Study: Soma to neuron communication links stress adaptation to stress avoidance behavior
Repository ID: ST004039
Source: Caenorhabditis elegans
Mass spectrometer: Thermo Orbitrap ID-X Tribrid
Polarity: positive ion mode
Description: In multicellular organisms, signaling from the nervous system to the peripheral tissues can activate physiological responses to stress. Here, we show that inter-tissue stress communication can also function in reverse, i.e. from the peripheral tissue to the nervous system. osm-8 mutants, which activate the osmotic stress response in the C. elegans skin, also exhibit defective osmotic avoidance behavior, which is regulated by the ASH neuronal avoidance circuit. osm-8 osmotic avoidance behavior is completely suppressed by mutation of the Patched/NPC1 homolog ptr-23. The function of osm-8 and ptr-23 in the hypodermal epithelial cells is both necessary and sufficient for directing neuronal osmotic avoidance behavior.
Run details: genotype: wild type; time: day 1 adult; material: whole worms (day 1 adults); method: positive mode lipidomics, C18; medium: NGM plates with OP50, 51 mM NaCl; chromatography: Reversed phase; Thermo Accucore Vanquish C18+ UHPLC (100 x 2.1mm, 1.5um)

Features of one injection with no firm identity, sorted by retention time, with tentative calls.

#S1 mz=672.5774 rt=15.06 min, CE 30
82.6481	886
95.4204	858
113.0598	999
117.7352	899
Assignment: Best ion formula, uncertain: C39H78NO7+. A better scan would help confirm this. Some main peaks are unassigned, so the spectrum may be mixed.

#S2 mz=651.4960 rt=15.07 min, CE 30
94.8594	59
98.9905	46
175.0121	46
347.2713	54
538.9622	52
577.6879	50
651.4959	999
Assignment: The ion is C40H68NaO5+. Another ion of the same compound would help confirm this.

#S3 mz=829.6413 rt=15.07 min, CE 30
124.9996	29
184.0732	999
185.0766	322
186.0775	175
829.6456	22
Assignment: Best ion formula, uncertain: C46H90N2O8P+. Another ion of the same compound would help confirm this.
Peak formulas, by exact mass: m/z 184.0732 C5H15NO4P+ | m/z 829.6456 C46H90N2O8P+ precursor

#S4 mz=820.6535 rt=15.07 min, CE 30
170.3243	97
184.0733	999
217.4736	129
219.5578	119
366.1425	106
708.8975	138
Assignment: Best ion formula, uncertain: C44H91N3O8P+. Another ion of the same compound would help confirm this.
Peak formulas, by exact mass: m/z 184.0733 C5H15NO4P+ | m/z 366.1425 C13H25N3O7P+

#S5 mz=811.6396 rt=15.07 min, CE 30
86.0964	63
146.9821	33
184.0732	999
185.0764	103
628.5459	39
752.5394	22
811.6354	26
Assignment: The ion is C47H89NO7P+. The selected precursor is its M+1 isotope peak.

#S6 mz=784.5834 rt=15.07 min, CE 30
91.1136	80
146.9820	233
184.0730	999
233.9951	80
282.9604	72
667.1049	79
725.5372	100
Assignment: Best ion formula, uncertain: C44H83NO8P+.
Peak formulas, by exact mass: m/z 184.0730 C5H15NO4P+

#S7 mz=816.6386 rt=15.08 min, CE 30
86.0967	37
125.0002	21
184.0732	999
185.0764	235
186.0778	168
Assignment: Tentatively the lipid PC 38:2 (C46H88NO8P, [M+H]+). The selected precursor is its M+2 isotope peak.

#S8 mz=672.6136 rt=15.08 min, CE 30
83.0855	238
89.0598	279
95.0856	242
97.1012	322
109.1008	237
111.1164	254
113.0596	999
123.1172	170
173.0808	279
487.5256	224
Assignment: Low-mass fragments fit 173.0808 C8H13O4+, 113.0596 C6H9O2+, 111.1164 C8H15+, 109.1008 C8H13+, 97.1012 C7H13+, 95.0856 C7H11+, 89.0598 C4H9O2+, 83.0855 C6H11+. Often a marker: 89.0598 (polyethylene glycol unit); isomers are possible. The spectrum may be mixed.

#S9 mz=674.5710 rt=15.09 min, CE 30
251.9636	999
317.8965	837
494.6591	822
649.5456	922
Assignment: Reads as inorganic or metal-containing ion.

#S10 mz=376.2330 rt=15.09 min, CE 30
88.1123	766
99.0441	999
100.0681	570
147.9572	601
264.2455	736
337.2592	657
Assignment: Best ion formula, uncertain: C18H34NO7+. Another ion of the same compound would help confirm this. Some main peaks are unassigned, so the spectrum may be mixed.

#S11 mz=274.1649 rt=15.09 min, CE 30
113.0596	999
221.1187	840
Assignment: The ion is C13H24NO5+. A better scan would help confirm this. The spectrum may be mixed.
Peak formulas, by exact mass: m/z 113.0596 C6H9O2+

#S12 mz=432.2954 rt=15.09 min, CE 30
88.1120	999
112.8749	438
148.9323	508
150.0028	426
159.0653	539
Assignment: Best ion formula, uncertain: C22H42NO7+. The spectrum may be mixed.
Peak formulas, by exact mass: m/z 88.1120 C5H14N+ | m/z 150.0028 C3H4NO6+ | m/z 159.0653 C7H11O4+

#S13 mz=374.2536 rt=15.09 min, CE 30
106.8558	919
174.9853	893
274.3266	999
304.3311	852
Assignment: Best ion formula, uncertain: C19H36NO6+. A better scan would help confirm this. Some main peaks are unassigned, so the spectrum may be mixed. The spectrum may be mixed.

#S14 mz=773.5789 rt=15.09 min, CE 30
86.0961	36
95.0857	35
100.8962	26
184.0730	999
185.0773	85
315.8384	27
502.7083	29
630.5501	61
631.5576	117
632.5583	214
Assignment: Best ion formula, uncertain: C42H82N2O8P+. Another ion of the same compound would help confirm this.
Peak formulas, by exact mass: m/z 184.0730 C5H15NO4P+ | m/z 632.5583 C40H74NO4+

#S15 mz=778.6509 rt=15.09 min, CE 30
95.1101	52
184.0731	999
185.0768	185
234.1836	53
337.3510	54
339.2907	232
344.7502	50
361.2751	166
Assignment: Tentatively the lipid PC O-35:1 (C43H86NO7P, [M+NH4]+). The selected precursor is its M+1 isotope peak. The spectrum may be mixed.

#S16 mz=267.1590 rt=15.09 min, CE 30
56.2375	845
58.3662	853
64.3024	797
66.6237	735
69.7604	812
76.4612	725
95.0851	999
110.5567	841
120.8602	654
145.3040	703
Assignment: Best ion formula, uncertain: C15H23O4+. A better scan would help confirm this. Some main peaks are unassigned, so the spectrum may be mixed.

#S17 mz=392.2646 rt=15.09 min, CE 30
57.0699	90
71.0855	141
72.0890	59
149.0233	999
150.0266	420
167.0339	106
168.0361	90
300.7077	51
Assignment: Best ion formula, uncertain: C19H38NO7+. This spectrum alone may not be enough to confirm it. The spectrum may be mixed.
Peak formulas, by exact mass: m/z 57.0699 C4H9+ | m/z 71.0855 C5H11+ | m/z 149.0233 C8H5O3+ | m/z 167.0339 C8H7O4+

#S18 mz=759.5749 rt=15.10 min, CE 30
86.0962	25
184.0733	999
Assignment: Probably PC 34:2, C42H80NO8P, as [M+H]+. The selected precursor is its M+1 isotope peak. The spectrum may be mixed.

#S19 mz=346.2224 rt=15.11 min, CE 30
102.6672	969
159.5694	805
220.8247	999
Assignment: Best ion formula, uncertain: C17H32NO6+. A better scan would help confirm this. Some main peaks are unassigned, so the spectrum may be mixed.

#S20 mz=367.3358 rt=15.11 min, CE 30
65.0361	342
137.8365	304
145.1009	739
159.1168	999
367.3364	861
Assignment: Best ion formula, uncertain: C27H43+.
Peak formulas, by exact mass: m/z 145.1009 C11H13+ | m/z 159.1168 C12H15+ | m/z 367.3364 C27H43+ precursor
Possible structures for C27H42 [M+H]+ (probability): Cc1c2c(cc3c1CCC1(C)C3CCC1C(C)CCCC(C)C)CCCC2 0.24 | none of these 0.76

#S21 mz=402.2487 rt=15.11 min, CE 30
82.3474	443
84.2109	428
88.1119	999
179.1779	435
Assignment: Best ion formula, uncertain: C20H36NO7+. Another ion of the same compound would help confirm this. The spectrum may be mixed.

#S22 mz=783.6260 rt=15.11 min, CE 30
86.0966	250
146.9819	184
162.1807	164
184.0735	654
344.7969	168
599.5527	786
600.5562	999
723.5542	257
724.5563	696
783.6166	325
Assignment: Best ion formula, uncertain: C43H87N2NaO6P+. The selected precursor is its M+2 isotope peak.

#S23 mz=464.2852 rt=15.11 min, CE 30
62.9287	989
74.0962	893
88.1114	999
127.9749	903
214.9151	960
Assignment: Best ion formula, uncertain: C22H42NO9+. Another ion of the same compound would help confirm this. The spectrum may be mixed.

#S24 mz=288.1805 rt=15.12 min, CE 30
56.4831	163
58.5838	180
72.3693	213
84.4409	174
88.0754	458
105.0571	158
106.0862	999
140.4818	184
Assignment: The ion is C14H26NO5+. The spectrum may be mixed.
Peak formulas, by exact mass: m/z 88.0754 C4H10NO+ | m/z 105.0571 C7H7N+• | m/z 106.0862 C4H12NO2+

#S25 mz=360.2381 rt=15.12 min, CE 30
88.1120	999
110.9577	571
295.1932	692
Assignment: Best ion formula, uncertain: C18H34NO6+. Another ion of the same compound would help confirm this. The spectrum may be mixed.

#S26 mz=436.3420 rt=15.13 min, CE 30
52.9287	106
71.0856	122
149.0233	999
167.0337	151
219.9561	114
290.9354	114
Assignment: Likely formula C26H42O4 ([M+NH4]+, ion C26H46NO4+).
Peak formulas, by exact mass: m/z 71.0856 C5H11+ | m/z 149.0233 C8H5O3+ | m/z 167.0337 C8H7O4+
Possible structures for C26H42O4 [M+NH4]+ (probability): Dinonyl phthalate, CCCCCCCCCOC(=O)c1ccccc1C(=O)OCCCCCCCCC 0.11 | Octyl decyl phthalate, CCCCCCCCCCOC(=O)c1ccccc1C(=O)OCCCCCCCC 0.05 | 1-O-heptyl 2-O-undecyl benzene-1,2-dicarboxylate, CCCCCCCCCCCOC(=O)c1ccccc1C(=O)OCCCCCCC 0.04 | bis(2-ethylheptyl) benzene-1,2-dicarboxylate, CCCCCC(CC)COC(=O)c1ccccc1C(=O)OCC(CC)CCCCC 0.03 | none of these 0.77

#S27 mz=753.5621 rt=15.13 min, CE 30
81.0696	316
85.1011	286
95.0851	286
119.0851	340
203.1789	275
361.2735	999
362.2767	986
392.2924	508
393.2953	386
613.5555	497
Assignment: The ion is C43H79NO7P+. The selected precursor is its M+1 isotope peak.

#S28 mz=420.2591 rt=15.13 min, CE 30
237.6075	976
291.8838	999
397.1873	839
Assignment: Best ion formula, uncertain: C20H38NO8+. A better scan would help confirm this. Some main peaks are unassigned, so the spectrum may be mixed.

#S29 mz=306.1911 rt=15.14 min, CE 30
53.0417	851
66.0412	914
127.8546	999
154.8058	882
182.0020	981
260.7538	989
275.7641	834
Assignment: Best ion formula, uncertain: C14H28NO6+. A better scan would help confirm this. Some main peaks are unassigned, so the spectrum may be mixed.

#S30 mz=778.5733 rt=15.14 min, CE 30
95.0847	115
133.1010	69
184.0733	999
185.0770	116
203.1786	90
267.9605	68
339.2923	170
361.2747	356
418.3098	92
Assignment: Best ion formula, uncertain: C45H81NO7P+.
Peak formulas, by exact mass: m/z 95.0847 C7H11+ | m/z 133.1010 C10H13+ | m/z 184.0733 C5H15NO4P+ | m/z 203.1786 C15H23+ | m/z 339.2923 C24H37N+• | m/z 361.2747 C26H35N+• | m/z 418.3098 C29H40NO+
